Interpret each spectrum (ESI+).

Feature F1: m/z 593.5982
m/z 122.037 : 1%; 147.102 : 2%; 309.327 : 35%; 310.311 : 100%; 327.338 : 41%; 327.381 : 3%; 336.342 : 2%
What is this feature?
Ion formula C38H77N2O2+; adduct and structure open. RT 925 s.

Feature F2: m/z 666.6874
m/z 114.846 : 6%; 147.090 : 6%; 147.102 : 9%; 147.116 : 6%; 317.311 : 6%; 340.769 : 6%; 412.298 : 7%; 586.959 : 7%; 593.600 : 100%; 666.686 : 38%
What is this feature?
Likely inorganic or metal-containing ion. RT 925 s.

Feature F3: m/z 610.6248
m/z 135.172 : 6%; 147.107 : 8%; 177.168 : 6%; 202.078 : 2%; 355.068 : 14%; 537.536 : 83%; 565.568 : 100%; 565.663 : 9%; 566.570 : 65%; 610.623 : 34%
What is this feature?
Likely inorganic or metal-containing ion. RT 926 s.

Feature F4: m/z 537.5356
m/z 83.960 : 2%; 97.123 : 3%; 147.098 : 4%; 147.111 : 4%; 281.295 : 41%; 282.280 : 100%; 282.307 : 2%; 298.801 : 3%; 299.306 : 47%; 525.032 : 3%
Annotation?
Ion formula C34H69N2O2+; adduct and structure open. RT 926 s.

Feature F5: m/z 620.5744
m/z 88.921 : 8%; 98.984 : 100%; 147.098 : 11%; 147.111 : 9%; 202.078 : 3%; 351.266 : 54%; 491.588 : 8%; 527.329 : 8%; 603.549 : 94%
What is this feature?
C36H79NO4P+; most likely C36H75O4P as [M+NH4]+. No structure assigned. Class: Organic phosphoric acids and derivatives. RT 926 s.
Ranked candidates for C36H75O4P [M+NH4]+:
- Distearyl phosphate, CCCCCCCCCCCCCCCCCCOP(=O)(O)OCCCCCCCCCCCCCCCCCC: 0.35
- bis[7-methyl-2-(3-methylhexyl)decyl] hydrogen phosphate, CCCC(C)CCCCC(CCC(C)CCC)COP(=O)(O)OCC(CCCCC(C)CCC)CCC(C)CCC: 0.04
- something else: 0.61
Assigned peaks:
- 98.984 H4O4P+
- 351.266 C18H40O4P+

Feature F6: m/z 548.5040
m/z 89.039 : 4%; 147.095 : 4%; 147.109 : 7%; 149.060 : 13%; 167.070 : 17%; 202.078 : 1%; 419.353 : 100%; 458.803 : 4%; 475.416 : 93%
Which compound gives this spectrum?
Ion formula C35H66NO3+; adduct and structure open. RT 926 s.

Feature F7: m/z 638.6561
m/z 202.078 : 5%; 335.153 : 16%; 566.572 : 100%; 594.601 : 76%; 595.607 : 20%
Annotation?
Likely inorganic or metal-containing ion. RT 926 s.

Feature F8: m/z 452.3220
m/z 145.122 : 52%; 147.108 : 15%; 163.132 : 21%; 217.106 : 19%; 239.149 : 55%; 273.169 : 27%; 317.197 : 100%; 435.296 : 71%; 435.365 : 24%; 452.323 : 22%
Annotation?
Ion formula probably C22H46NO8+. RT 926 s.

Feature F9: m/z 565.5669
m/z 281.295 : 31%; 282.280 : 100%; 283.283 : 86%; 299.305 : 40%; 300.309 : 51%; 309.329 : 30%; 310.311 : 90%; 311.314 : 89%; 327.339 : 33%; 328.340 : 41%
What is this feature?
Tentatively N-[2-(hexadecanoylamino)ethyl]octadecanamide, CCCCCCCCCCCCCCCCCC(=O)NCCNC(=O)CCCCCCCCCCCCCCC or a related isomer (C36H72N2O2, [M+H]+). RT 927 s.

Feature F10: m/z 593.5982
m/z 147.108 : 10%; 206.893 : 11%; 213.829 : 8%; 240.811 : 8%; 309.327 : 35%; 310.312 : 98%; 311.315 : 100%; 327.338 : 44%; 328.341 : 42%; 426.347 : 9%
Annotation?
Ion formula probably C38H77N2O2+. This spectrum alone may not be enough to confirm it. RT 927 s.

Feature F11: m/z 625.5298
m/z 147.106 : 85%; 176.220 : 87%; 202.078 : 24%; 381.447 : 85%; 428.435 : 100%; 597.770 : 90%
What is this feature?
Ion formula probably C36H75NaO4P+. Another ion of the same compound would help confirm this. Much of the strong signal is not assigned to this ion. RT 927 s.

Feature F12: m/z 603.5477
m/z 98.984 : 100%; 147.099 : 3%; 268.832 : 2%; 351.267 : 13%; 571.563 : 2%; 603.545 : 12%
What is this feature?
Ion formula probably C36H76O4P+. Class: Organic phosphoric acids and derivatives. RT 927 s.
Ranked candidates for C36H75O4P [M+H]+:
- Distearyl phosphate, CCCCCCCCCCCCCCCCCCOP(=O)(O)OCCCCCCCCCCCCCCCCCC: 0.11
- something else: 0.89
Assigned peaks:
- 98.984 H4O4P+
- 603.545 precursor

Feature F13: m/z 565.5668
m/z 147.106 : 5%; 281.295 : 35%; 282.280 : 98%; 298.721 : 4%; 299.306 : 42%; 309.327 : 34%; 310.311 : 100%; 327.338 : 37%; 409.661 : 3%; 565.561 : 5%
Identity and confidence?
Ion formula C36H73N2O2+; adduct and structure open. RT 928 s.

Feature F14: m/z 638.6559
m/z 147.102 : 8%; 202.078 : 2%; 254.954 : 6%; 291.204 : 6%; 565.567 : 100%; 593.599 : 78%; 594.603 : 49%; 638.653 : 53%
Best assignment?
Likely inorganic or metal-containing ion. RT 928 s.

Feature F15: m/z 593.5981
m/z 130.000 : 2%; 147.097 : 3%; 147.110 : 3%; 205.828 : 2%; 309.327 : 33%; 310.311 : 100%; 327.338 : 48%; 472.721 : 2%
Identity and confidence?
Ion formula C38H77N2O2+; adduct and structure open. RT 928 s.

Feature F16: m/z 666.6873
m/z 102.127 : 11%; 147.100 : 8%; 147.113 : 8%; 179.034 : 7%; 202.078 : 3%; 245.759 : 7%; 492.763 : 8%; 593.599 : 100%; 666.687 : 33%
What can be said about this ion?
Likely inorganic or metal-containing ion. RT 928 s.

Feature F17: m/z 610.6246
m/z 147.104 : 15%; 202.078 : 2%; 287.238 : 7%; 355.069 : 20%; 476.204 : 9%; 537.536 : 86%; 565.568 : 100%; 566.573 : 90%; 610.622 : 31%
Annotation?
Likely inorganic or metal-containing ion. RT 928 s.

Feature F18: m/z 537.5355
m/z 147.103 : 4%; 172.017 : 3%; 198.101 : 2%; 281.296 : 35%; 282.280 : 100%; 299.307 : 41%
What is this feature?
Ion formula C34H69N2O2+; adduct and structure open. RT 929 s.

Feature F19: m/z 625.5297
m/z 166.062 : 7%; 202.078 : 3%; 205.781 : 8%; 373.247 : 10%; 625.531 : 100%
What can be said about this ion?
Ion formula probably C36H75NaO4P+. Another ion of the same compound would help confirm this. RT 929 s.

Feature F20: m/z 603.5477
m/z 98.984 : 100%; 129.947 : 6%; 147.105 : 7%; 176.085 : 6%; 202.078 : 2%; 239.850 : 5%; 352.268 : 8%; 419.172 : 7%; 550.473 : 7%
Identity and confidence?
Ion formula probably C36H76O4P+. A better scan would help confirm this. RT 929 s.
Assigned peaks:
- 98.984 H4O4P+

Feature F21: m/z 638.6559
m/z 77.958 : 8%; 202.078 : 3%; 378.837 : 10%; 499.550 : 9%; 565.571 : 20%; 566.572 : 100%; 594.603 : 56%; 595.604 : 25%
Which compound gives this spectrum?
Likely inorganic or metal-containing ion. RT 929 s.

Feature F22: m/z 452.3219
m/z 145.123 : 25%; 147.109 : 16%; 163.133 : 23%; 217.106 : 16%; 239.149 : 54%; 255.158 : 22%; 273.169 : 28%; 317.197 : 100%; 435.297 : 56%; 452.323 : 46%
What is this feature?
Ion formula probably C22H46NO8+. RT 930 s.

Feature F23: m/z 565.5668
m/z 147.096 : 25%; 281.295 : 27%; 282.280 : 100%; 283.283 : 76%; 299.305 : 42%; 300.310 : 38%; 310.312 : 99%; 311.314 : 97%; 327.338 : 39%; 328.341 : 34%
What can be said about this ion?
Ion formula C36H73N2O2+; adduct and structure open. Much of the strong signal is not assigned to this ion. RT 930 s.

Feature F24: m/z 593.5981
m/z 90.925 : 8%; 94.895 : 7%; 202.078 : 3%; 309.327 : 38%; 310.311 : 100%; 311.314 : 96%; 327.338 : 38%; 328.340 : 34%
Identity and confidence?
Ion formula probably C38H77N2O2+. This spectrum alone may not be enough to confirm it. RT 930 s.

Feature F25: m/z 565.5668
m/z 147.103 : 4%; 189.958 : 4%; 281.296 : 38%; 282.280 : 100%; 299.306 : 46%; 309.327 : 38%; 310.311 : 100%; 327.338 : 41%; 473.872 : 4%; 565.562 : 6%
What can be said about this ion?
Ion formula C36H73N2O2+; adduct and structure open. RT 931 s.

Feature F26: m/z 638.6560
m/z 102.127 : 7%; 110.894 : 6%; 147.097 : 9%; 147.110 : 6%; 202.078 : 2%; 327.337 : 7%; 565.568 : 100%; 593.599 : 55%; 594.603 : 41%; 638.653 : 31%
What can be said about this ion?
Likely inorganic or metal-containing ion. RT 931 s.

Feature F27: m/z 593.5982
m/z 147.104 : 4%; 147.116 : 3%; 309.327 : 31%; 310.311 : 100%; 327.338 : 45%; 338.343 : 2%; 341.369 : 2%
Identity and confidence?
Ion formula C38H77N2O2+; adduct and structure open. RT 932 s.

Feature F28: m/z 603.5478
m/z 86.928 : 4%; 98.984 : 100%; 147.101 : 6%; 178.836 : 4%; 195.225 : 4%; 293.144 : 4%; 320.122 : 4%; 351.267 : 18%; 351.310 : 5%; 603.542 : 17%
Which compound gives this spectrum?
Ion formula probably C36H76O4P+. Class: Organic phosphoric acids and derivatives. RT 932 s.
Ranked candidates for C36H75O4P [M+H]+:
- Distearyl phosphate, CCCCCCCCCCCCCCCCCCOP(=O)(O)OCCCCCCCCCCCCCCCCCC: 0.11
- something else: 0.89
Assigned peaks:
- 98.984 H4O4P+
- 603.542 precursor

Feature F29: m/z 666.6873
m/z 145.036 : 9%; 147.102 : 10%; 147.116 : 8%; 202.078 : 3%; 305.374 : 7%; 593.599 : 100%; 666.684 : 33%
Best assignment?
Likely inorganic or metal-containing ion. RT 932 s.

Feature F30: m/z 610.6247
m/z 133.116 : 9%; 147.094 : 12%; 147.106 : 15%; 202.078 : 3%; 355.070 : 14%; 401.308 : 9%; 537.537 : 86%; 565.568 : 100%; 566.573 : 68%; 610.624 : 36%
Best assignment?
Likely inorganic or metal-containing ion. RT 932 s.

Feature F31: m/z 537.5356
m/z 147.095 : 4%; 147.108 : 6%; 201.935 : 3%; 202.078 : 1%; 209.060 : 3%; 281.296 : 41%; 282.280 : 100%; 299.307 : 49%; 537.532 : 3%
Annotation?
Ion formula C34H69N2O2+; adduct and structure open. RT 933 s.

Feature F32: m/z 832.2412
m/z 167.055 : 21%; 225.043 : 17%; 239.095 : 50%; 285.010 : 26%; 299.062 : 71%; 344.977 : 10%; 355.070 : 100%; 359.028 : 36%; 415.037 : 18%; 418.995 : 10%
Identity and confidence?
Likely siloxane background ion. RT 933 s.

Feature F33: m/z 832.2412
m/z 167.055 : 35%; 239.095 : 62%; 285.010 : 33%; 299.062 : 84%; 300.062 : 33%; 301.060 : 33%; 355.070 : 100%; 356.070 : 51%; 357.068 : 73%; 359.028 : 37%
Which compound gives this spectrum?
Likely siloxane background ion. RT 934 s.

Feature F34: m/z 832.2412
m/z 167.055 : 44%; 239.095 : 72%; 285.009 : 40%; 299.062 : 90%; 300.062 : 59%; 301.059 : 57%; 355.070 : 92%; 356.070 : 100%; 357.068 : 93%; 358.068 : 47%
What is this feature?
Likely siloxane background ion. RT 934 s.

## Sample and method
MS platform: Orbitrap ID-X
Study design: Lipidomics of the yeast Komagataella phaffii by reverse-phase LC-MS/MS and MSn on an Orbitrap ID-X. The data set serves lipid annotation using MS3 fragmentation; no experimental groups are compared.
Sample metadata: run type: pooled QC; method: reverse phase, positive mode, MS/MS without DDA, Orbitrap ID-X
Project: Komagataella phaffii lipids RP IDX
Repository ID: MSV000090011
